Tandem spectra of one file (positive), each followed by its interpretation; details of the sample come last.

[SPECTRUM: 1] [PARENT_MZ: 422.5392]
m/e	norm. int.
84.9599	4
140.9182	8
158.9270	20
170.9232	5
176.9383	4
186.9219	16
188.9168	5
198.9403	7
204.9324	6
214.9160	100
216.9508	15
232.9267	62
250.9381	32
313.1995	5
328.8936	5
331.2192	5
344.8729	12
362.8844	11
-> Reads as inorganic or metal-containing ion. Estimated probability 0.80. RT = 0.2 min

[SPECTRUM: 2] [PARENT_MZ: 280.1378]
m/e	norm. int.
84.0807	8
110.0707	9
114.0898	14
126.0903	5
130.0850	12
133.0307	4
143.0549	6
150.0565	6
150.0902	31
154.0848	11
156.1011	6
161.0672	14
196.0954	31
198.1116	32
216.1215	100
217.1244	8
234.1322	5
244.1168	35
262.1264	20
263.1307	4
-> Composition C11H22NO7+; not identified further. A better scan would help confirm this. RT = 0.3 min

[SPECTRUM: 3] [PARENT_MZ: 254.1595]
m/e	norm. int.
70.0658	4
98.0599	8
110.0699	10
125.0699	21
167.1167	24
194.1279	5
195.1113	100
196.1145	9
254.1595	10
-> Tentatively Verpacamide A, NC(N)=NCCCC1NC(=O)C2CCCN2C1=O or a related isomer (C11H19N5O2, [M+H]+). Class: Carboxylic acids and derivatives. Estimated probability 0.68. RT = 0.4 min.
Chance of each structure for C11H19N5O2 [M+H]+: Verpacamide A, NC(N)=NCCCC1NC(=O)C2CCCN2C1=O, p=68%; other, p=32%
Peak assignments: 70.0658 = C4H8N+ (C7H12N4O2 lost); 98.0599 = C5H8NO+ (C6H12N4O lost); 167.1167 = C7H13N5+•; 194.1279 = C10H16N3O+ (CH4N2O lost); 195.1113 = C8H13N5O+•; 254.1595 = C11H20N5O2+ precursor

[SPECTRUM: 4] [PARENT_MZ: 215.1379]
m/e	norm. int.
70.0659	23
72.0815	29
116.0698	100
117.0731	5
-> [M+H]+ of C10H18N2O3; probably Valylproline, CC(C)C(N)C(=O)N1CCCC1C(=O)O or a near isomer. Class: Carboxylic acids and derivatives. Estimated probability 0.77. RT = 0.5 min.
Chance of each structure for C10H18N2O3 [M+H]+: Valylproline, CC(C)C(N)C(=O)N1CCCC1C(=O)O, p=77%; other, p=23%
Peak assignments: 70.0659 = C4H8N+ (C6H11NO3 lost); 72.0815 = C4H10N+ (C6H9NO3 lost); 116.0698 = C5H10NO2+ (C5H9NO lost)

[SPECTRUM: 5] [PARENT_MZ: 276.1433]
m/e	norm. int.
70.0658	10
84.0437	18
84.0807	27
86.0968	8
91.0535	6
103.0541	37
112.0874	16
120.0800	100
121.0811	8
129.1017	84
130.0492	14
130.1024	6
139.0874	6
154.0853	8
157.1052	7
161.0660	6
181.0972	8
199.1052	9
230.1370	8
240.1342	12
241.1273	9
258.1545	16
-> Tentative composition C12H22NO6+. Class: Carboxylic acids and derivatives. A better scan would help confirm this. Estimated probability 0.87. RT = 0.5 min.
Chance of each structure for C12H23NO7 [M+H-H2O]+: CC(C)CC(NC(C=O)C(O)C(O)C(O)CO)C(=O)O, p=39%; CC(C)CC(NCC(=O)C(O)C(O)C(O)CO)C(=O)O, p=5%; other, p=56%
Peak assignments: 70.0658 = C4H8N+; 84.0437 = C4H6NO+ (C8H16O5 lost); 84.0807 = C5H10N+ (C7H12O6 lost); 86.0968 = C5H12N+ (C7H10O6 lost); 91.0535 = C7H7+ (C5H15NO6 lost); 103.0541 = C8H7+ (C4H15NO6 lost); 120.0800 = C8H10N+ (C4H12O6 lost); 130.0492 = C5H8NO3+ (C7H14O3 lost); 154.0853 = C8H12NO2+ (C4H10O4 lost)

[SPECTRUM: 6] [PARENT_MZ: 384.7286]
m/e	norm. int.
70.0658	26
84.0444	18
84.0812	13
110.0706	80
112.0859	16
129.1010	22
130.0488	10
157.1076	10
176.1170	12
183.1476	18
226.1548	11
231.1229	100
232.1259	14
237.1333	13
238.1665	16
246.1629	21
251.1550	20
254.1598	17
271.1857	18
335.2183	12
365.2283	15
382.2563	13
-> Low-mass fragments fit 157.1076 C6H13N4O+, 110.0706 C5H8N3+, 84.0812 C5H10N+, 84.0444 C4H6NO+, 70.0658 C4H8N+. No formula scored well. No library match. RT = 0.6 min

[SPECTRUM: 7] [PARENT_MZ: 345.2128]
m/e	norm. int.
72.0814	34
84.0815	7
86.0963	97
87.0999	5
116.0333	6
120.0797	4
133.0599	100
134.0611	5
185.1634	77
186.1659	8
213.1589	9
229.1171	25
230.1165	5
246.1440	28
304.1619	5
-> C15H29N4O5+; most likely C15H28N4O5 as [M+H]+. No structure assigned. Class: Polypeptides. Estimated probability 0.99. RT = 0.6 min.
Chance of each structure for C15H28N4O5 [M+H]+: Val-Leu-Asn, CC(C)CC(NC(=O)C(N)C(C)C)C(=O)NC(CC(N)=O)C(=O)O, p=21%; Val-Ile-Asn, CCC(C)C(NC(=O)C(N)C(C)C)C(=O)NC(CC(N)=O)C(=O)O, p=8%; other, p=71%
Peak assignments: 72.0814 = C4H10N+; 84.0815 = C5H10N+; 86.0963 = C5H12N+; 116.0333 = C4H6NO3+; 133.0599 = C4H9N2O3+; 213.1589 = C11H21N2O2+ (C4H8N2O3 lost); 229.1171 = C10H17N2O4+ (C5H12N2O lost); 246.1440 = C10H20N3O4+ (C5H9NO lost)

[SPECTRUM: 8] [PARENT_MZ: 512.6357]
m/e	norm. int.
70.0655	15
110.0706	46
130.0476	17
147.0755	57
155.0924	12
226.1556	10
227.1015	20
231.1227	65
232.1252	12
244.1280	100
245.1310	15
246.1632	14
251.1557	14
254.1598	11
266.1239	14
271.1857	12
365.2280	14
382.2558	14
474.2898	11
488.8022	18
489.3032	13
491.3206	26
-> Low-mass fragments fit 155.0924 C6H11N4O+, 147.0755 C5H11N2O3+, 110.0706 C5H8N3+, 70.0655 C4H8N+. No formula scored well. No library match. RT = 0.6 min

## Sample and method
Source given for the study: food metagenome
Acquired on: maXis
Sample metadata: method: C18 reverse phase UHPLC, ESI positive, Bruker maXis impact HD; setting: solid material, frozen; extract: ethanol-water (19:1); material: Cheese_cow_semi_hard_or_soft
Study: GFOP - Food - Beverage - Data set 1
Tags: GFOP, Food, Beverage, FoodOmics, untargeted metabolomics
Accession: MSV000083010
